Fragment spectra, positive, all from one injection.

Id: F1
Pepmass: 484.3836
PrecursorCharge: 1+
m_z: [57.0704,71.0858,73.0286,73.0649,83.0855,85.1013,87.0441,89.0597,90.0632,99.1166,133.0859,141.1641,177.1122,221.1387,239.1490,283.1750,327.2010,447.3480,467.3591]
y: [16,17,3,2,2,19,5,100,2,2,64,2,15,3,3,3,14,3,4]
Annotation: Tentatively CCCCCCCCCCOCCOCCOCCOCCOCCOCCOCCO or a related isomer (C24H50O8, [M+NH4]+). Likely class: Organooxygen compounds. Retention 6.1 min.
Peaks:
327.2010 = C14H31O8+ (loss of C10H23N)
89.0597 = C4H9O2+
87.0441 = C4H7O2+
85.1013 = C6H13+
71.0858 = C5H11+
57.0704 = C4H9+
Ranked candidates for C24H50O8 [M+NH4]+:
CCCCCCCCCCOCCOCCOCCOCCOCCOCCOCCO 67%
none of these 33%

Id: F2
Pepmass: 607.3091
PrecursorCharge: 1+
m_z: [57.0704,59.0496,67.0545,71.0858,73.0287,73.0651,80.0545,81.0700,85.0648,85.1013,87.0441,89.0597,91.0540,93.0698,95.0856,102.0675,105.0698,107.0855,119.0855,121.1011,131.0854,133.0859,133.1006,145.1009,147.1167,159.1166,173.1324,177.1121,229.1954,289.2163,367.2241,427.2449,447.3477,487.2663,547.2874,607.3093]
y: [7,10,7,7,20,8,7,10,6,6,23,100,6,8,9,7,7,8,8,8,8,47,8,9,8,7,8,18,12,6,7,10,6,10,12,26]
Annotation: Tentative composition C30H48NaO11+. Another ion of the same compound would help confirm this. Retention 6.1 min.
Peaks:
607.3093 = C30H48NaO11+ (precursor)
547.2874 = C28H44NaO9+ (loss of C2H4O2)
427.2449 = C24H36NaO5+ (loss of C6H12O6)
367.2241 = C22H32NaO3+
289.2163 = C19H29O2+
229.1954 = C17H25+
173.1324 = C13H17+
159.1166 = C12H15+
147.1167 = C11H15+
145.1009 = C11H13+
131.0854 = C10H11+
121.1011 = C9H13+
119.0855 = C9H11+
107.0855 = C8H11+
105.0698 = C8H9+
95.0856 = C7H11+
93.0698 = C7H9+
91.0540 = C7H7+
89.0597 = C4H9O2+
87.0441 = C4H7O2+
85.1013 = C6H13+
85.0648 = C5H9O+
81.0700 = C6H9+
73.0651 = C4H9O+
73.0287 = C3H5O2+
71.0858 = C5H11+
67.0545 = C5H7+
59.0496 = C3H7O+
57.0704 = C4H9+

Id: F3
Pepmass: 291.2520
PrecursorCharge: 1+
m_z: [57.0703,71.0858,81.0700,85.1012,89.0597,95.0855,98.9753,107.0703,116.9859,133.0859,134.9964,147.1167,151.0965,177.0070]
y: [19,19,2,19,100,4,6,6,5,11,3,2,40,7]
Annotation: Tentatively 2-[2-(2-decoxyethoxy)ethoxy]ethanol, CCCCCCCCCCOCCOCCOCCO or a related isomer (C16H34O4, [M+H]+). Likely class: Organooxygen compounds. Retention 6.1 min.
Peaks:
151.0965 = C6H15O4+ (loss of C10H20)
107.0703 = C4H11O3+ (loss of C12H24O)
85.1012 = C6H13+
71.0858 = C5H11+
57.0703 = C4H9+
Ranked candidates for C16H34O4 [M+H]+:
2-[2-(2-decoxyethoxy)ethoxy]ethanol, CCCCCCCCCCOCCOCCOCCO 70%
2-[2-(2-decan-2-yloxyethoxy)ethoxy]ethanol, CCCCCCCCC(C)OCCOCCOCCO 7%
none of these 23%

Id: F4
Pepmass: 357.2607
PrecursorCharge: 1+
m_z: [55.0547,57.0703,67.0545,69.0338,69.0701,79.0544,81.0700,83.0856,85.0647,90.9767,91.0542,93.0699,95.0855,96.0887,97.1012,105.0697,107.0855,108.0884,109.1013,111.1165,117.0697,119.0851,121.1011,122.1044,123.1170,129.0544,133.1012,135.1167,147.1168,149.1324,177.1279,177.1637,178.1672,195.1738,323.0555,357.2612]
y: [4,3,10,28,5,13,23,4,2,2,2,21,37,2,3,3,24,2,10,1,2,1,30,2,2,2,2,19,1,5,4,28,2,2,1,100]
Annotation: Tentatively 2-[2-[2-(2-decoxyethoxy)ethoxy]ethoxy]ethanol, CCCCCCCCCCOCCOCCOCCOCCO or a related isomer (C18H38O5, [M+Na]+). Likely class: Organooxygen compounds. Another ion of the same compound would help confirm this. Retention 6.1 min.
Peaks:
357.2612 = C18H38NaO5+ (precursor)
195.1738 = C13H23O+ (loss of C5H15NaO4)
177.1637 = C13H21+ (loss of C5H17NaO5)
177.1279 = C12H17O+ (loss of C6H21NaO4)
149.1324 = C11H17+
147.1168 = C11H15+
135.1167 = C10H15+
129.0544 = C6H9O3+
123.1170 = C9H15+
121.1011 = C9H13+
117.0697 = C9H9+
109.1013 = C8H13+
107.0855 = C8H11+
105.0697 = C8H9+
97.1012 = C7H13+
95.0855 = C7H11+
93.0699 = C7H9+
91.0542 = C7H7+
85.0647 = C5H9O+
83.0856 = C6H11+
81.0700 = C6H9+
79.0544 = C6H7+
69.0701 = C5H9+
69.0338 = C4H5O+
67.0545 = C5H7+
57.0703 = C4H9+
55.0547 = C4H7+

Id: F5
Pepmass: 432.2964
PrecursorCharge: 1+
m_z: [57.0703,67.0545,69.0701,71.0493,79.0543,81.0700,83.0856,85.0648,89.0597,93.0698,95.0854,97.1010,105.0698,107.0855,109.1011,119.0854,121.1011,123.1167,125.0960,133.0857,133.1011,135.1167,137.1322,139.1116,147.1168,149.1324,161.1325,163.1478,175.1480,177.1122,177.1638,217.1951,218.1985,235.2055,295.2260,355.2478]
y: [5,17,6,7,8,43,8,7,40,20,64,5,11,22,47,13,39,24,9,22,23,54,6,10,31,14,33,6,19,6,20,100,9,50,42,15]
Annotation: Ion C22H42NO7+, likely [M+NH4]+ of C22H38O7; structure open. Retention 6.1 min.
Peaks:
355.2478 = C20H35O5+ (loss of C2H7NO2)
295.2260 = C18H31O3+ (loss of C4H11NO4)
235.2055 = C16H27O+ (loss of C6H15NO6)
217.1951 = C16H25+
177.1638 = C13H21+
175.1480 = C13H19+
163.1478 = C12H19+
161.1325 = C12H17+
149.1324 = C11H17+
147.1168 = C11H15+
139.1116 = C9H15O+
137.1322 = C10H17+
135.1167 = C10H15+
125.0960 = C8H13O+
123.1167 = C9H15+
121.1011 = C9H13+
119.0854 = C9H11+
109.1011 = C8H13+
107.0855 = C8H11+
105.0698 = C8H9+
97.1010 = C7H13+
95.0854 = C7H11+
93.0698 = C7H9+
89.0597 = C4H9O2+
85.0648 = C5H9O+
83.0856 = C6H11+
81.0700 = C6H9+
79.0543 = C6H7+
71.0493 = C4H7O+
69.0701 = C5H9+
67.0545 = C5H7+
57.0703 = C4H9+

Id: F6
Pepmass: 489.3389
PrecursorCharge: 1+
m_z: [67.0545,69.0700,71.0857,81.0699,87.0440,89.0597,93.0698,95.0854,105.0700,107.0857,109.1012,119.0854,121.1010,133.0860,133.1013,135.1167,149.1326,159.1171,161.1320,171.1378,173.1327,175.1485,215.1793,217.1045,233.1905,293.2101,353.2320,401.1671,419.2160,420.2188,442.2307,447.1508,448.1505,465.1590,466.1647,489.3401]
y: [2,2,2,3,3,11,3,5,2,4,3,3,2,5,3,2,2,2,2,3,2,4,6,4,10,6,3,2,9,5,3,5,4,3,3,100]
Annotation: Low-mass fragments fit 173.1327 C13H17+, 161.1320 C12H17+, 159.1171 C12H15+, 149.1326 C11H17+, 135.1167 C10H15+, 121.1010 C9H13+, 119.0854 C9H11+, 109.1012 C8H13+, 107.0857 C8H11+, 105.0700 C8H9+, 95.0854 C7H11+, 93.0698 C7H9+, 89.0597 C4H9O2+, 87.0440 C4H7O2+, 81.0699 C6H9+, 71.0857 C5H11+, 69.0700 C5H9+, 67.0545 C5H7+. Often a marker: 89.0597 (polyethylene glycol unit); isomers are possible. Retention 6.1 min.

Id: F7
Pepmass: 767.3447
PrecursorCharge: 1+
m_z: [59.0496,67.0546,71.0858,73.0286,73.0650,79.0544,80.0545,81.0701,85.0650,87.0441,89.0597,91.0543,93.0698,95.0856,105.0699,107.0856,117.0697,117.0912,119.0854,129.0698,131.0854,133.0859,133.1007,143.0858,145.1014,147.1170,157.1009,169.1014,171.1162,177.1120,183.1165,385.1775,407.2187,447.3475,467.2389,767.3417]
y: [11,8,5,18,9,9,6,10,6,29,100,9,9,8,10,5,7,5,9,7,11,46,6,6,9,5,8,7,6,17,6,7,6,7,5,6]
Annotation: Ion C36H56NaO16+, likely [M+Na]+ of C36H56O16; structure open. Another ion of the same compound would help confirm this. Retention 6.1 min.
Peaks:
767.3417 = C36H56NaO16+ (precursor)
467.2389 = C26H36NaO6+
447.3475 = C28H47O4+
407.2187 = C24H32NaO4+
183.1165 = C14H15+
171.1162 = C13H15+
169.1014 = C13H13+
157.1009 = C12H13+
147.1170 = C11H15+
145.1014 = C11H13+
143.0858 = C11H11+
131.0854 = C10H11+
129.0698 = C10H9+
119.0854 = C9H11+
117.0912 = C6H13O2+
117.0697 = C9H9+
107.0856 = C8H11+
105.0699 = C8H9+
95.0856 = C7H11+
93.0698 = C7H9+
91.0543 = C7H7+
89.0597 = C4H9O2+
87.0441 = C4H7O2+
85.0650 = C5H9O+
81.0701 = C6H9+
79.0544 = C6H7+
73.0650 = C4H9O+
73.0286 = C3H5O2+
71.0858 = C5H11+
67.0546 = C5H7+
59.0496 = C3H7O+

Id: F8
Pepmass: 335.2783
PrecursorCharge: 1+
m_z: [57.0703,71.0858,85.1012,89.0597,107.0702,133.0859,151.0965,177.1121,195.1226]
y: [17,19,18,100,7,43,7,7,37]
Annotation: Tentatively 2-[2-[2-(2-decoxyethoxy)ethoxy]ethoxy]ethanol, CCCCCCCCCCOCCOCCOCCOCCO or a related isomer (C18H38O5, [M+H]+). Likely class: Organooxygen compounds. Retention 6.1 min.
Peaks:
195.1226 = C8H19O5+ (loss of C10H20)
151.0965 = C6H15O4+ (loss of C12H24O)
107.0702 = C4H11O3+
85.1012 = C6H13+
71.0858 = C5H11+
57.0703 = C4H9+
Ranked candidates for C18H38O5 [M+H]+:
2-[2-[2-(2-decoxyethoxy)ethoxy]ethoxy]ethanol, CCCCCCCCCCOCCOCCOCCOCCO 70%
none of these 30%

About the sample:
Source: Homo sapiens
Acquired on: Q Exactive
Study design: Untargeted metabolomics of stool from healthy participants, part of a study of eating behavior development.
Method: C18 RP-UHPLC, Q Exactive, positive mode
Extract: ethanol-water (9:1)
Clinical group: healthy
Material: stool
Study: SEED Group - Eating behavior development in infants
